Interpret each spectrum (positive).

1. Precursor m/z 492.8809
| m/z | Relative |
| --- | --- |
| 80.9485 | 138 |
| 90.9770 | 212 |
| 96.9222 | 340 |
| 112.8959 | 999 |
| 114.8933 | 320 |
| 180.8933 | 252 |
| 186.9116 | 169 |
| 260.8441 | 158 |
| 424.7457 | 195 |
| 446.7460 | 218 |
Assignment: Likely inorganic or metal-containing ion. Confidence 0.80. It comes off at 47 s.

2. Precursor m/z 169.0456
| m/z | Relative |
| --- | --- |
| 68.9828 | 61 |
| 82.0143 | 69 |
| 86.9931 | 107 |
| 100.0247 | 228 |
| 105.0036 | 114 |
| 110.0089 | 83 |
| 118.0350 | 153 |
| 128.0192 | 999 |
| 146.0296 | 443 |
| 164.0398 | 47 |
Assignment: Reads as magnesium adduct ion (MgC5H9N2O3+). Confidence 0.85. It comes off at 45 s.

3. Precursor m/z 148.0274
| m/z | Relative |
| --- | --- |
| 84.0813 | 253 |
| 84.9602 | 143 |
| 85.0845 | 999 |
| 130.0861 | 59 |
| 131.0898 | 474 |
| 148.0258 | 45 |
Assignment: No annotation. It comes off at 45 s.

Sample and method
Source: Homo sapiens
Study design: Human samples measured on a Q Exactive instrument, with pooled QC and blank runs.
Method: Q Exactive
Dataset: data grenoble-08-06-2020-blabla
Tags: chu
